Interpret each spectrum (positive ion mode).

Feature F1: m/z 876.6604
(69.0699; 4) | (71.0855; 25) = C5H11+ | (73.0647; 10) = C4H9O+ | (83.0854; 5) = C6H11+ | (85.1011; 19) = C6H13+ | (87.0440; 16) = C4H7O2+ | (89.0596; 100) = C4H9O2+ | (90.0629; 2) | (97.1011; 7) = C7H13+ | (99.1166; 3) | (107.0701; 3) | (111.1168; 3) | (117.0908; 11) = C6H13O2+ | (130.0861; 9) | (131.0702; 4) = C6H11O3+ | (133.0858; 57) = C6H13O3+ | (161.1168; 3) | (175.0963; 3) | (177.1119; 20) = C8H17O4+ | (221.1379; 4) | (313.3093; 6) = C20H41O2+ | (357.3369; 3) | (859.6364; 2)
Annotation: [M+NH4]+ of C44H90O15; a weak lead is CCCCCCCCCCCCCCCCOCCOCCOCCOCCOCCOCCOCCOCCOCCOCCOCCOCCOCCOCCO or something close to it. Likely class: Organooxygen compounds. Retention 513 s.
Structure candidates for C44H90O15 [M+NH4]+, most likely first: CCCCCCCCCCCCCCCCOCCOCCOCCOCCOCCOCCOCCOCCOCCOCCOCCOCCOCCOCCO: 43% | not listed: 57%

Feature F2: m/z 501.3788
(55.0545; 12) = C4H7+ | (57.0335; 8) = C3H5O+ | (57.0701; 25) = C4H9+ | (67.0543; 13) = C5H7+ | (69.0699; 8) = C5H9+ | (71.0855; 27) = C5H11+ | (81.0698; 20) = C6H9+ | (83.0853; 23) = C6H11+ | (85.1011; 16) = C6H13+ | (89.0596; 13) | (95.0854; 19) = C7H11+ | (97.1011; 46) = C7H13+ | (107.0854; 13) = C8H11+ | (109.1010; 13) = C8H13+ | (123.1166; 13) = C9H15+ | (125.0959; 58) = C8H13O+ | (135.0800; 7) = C9H11O+ | (153.0908; 6) = C9H13O2+ | (171.1013; 11) = C9H15O3+ | (189.1119; 64) = C9H17O4+ | (227.1274; 100) = C12H19O4+ | (245.1379; 72) = C12H21O5+ | (313.2732; 77) = C19H37O3+ | (314.2771; 12) | (405.3576; 8) = C23H49O5+ (C5H4O2 lost) | (483.3672; 49) = C28H51O6+ (H2O lost) | (484.3710; 9) | (501.3797; 36) = C28H53O7+ precursor
Annotation: Best ion formula, uncertain: C28H53O7+. Retention 515 s.

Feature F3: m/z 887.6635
(97.1011; 4) = C7H13+ | (99.0803; 3) | (100.0755; 8) | (101.0960; 14) = C6H13O+ | (115.0752; 6) = C6H11O2+ | (115.1115; 77) = C7H15O+ | (116.1148; 3) | (117.0908; 50) = C6H13O2+ | (156.1381; 7) | (158.1173; 4) | (159.1375; 3) | (173.1533; 100) = C10H21O2+ | (174.1567; 6) | (175.1326; 8) = C9H19O3+ | (231.1949; 7) = C13H27O3+ | (233.1743; 3)
Annotation: Best ion formula, uncertain: C46H95O15+. This ion alone may not settle the call. Retention 517 s.

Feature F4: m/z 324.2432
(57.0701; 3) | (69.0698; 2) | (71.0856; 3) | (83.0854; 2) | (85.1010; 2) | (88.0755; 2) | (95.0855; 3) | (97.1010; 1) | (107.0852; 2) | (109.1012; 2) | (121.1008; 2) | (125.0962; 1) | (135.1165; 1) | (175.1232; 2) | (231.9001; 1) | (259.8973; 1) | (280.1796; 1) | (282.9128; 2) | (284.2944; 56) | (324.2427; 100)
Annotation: Best ion formula, uncertain: C21H30N3+. Retention 513 s.

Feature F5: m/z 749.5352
(57.0701; 1) = C4H9+ | (59.0493; 1) = C3H7O+ | (69.0697; 1) = C5H9+ | (71.0854; 1) = C5H11+ | (81.0697; 1) = C6H9+ | (85.1012; 1) = C6H13+ | (89.0596; 1) = C4H9O2+ | (95.0854; 1) = C7H11+ | (107.0854; 1) = C8H11+ | (109.1010; 1) = C8H13+ | (125.0959; 1) = C8H13O+ | (133.0855; 1) = C6H13O3+ | (629.4590; 2) = C33H66NaO9+ | (749.5355; 100) = C38H78NaO12+ precursor
Annotation: [M+Na]+ of C38H78O12; a weak lead is CCCCCCCCCCCCCCCCOCCOCCOCCOCCOCCOCCOCCOCCOCCOCCOCCO or something close to it. This ion alone may not settle the call. Retention 518 s.

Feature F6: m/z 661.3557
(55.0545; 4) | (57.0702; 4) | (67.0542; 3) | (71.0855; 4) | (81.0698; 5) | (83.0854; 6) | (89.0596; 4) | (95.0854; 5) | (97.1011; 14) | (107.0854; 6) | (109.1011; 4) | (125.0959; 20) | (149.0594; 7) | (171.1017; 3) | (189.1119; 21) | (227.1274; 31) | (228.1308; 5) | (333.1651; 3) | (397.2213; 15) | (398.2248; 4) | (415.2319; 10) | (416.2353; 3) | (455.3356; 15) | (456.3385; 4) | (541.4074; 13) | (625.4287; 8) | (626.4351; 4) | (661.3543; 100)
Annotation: By mass alone: 171.1017 C9H15O3+, 125.0959 C8H13O+, 109.1011 C8H13+, 107.0854 C8H11+, 97.1011 C7H13+, 95.0854 C7H11+, 89.0596 C4H9O2+, 83.0854 C6H11+, 81.0698 C6H9+, 71.0855 C5H11+, 67.0542 C5H7+, 57.0702 C4H9+, 55.0545 C4H7+. Tentative formulas, best first: C36H53O11+ 0.14. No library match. Retention 513 s.

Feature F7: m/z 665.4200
(57.0701; 4) = C4H9+ | (59.0493; 2) = C3H7O+ | (67.0541; 2) = C5H7+ | (69.0698; 2) = C5H9+ | (71.0854; 3) = C5H11+ | (81.0698; 3) = C6H9+ | (83.0855; 3) = C6H11+ | (85.1007; 2) = C6H13+ | (89.0596; 4) | (93.0696; 1) = C7H9+ | (95.0854; 4) = C7H11+ | (97.1011; 4) = C7H13+ | (107.0855; 2) = C8H11+ | (109.1010; 3) = C8H13+ | (125.0958; 6) = C8H13O+ | (133.0857; 2) | (189.1120; 5) = C9H17O4+ | (211.0939; 13) = C9H16NaO4+ | (227.1273; 7) = C12H19O4+ | (249.1089; 2) = C12H18NaO4+ | (309.2783; 3) = C20H37O2+ | (311.2939; 12) = C20H39O2+ | (312.2962; 2) | (437.2142; 7) = C21H34NaO8+ | (455.3350; 2) | (477.3175; 16) = C26H46NaO6+ | (478.3200; 2) | (665.4220; 100) = C35H62NaO10+ precursor
Annotation: Best ion formula, uncertain: C35H62NaO10+. Retention 514 s.

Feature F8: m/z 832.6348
(59.0493; 2) | (69.0699; 4) | (71.0855; 26) = C5H11+ | (73.0647; 10) = C4H9O+ | (83.0854; 5) = C6H11+ | (85.1011; 19) = C6H13+ | (87.0439; 13) = C4H7O2+ | (89.0595; 100) = C4H9O2+ | (97.1011; 6) = C7H13+ | (99.1167; 3) | (107.0702; 3) | (111.1167; 3) | (117.0908; 10) = C6H13O2+ | (130.0861; 8) | (131.0702; 4) | (133.0857; 53) = C6H13O3+ | (134.0890; 2) | (161.1169; 3) | (175.0965; 3) | (177.1118; 19) = C8H17O4+ | (221.1380; 4) | (283.1740; 2) | (313.3096; 5) = C20H41O2+ | (357.3354; 3) | (815.6087; 3)
Annotation: [M+NH4]+ of C42H86O14; a weak lead is CCCCCCCCCCCCCCCCOCCOCCOCCOCCOCCOCCOCCOCCOCCOCCOCCOCCOCCO or something close to it. Retention 514 s.
Structure candidates for C42H86O14 [M+NH4]+, most likely first: CCCCCCCCCCCCCCCCOCCOCCOCCOCCOCCOCCOCCOCCOCCOCCOCCOCCOCCO: 56% | not listed: 44%

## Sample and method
Source given for the study: built environment
Acquired on: Q Exactive
Method: C18 positive ESI Q Exactive Plus
Material: linoleum surface swab
Setting: research building
Extract: 50% ethanol
Surface location: floor_Lab
Data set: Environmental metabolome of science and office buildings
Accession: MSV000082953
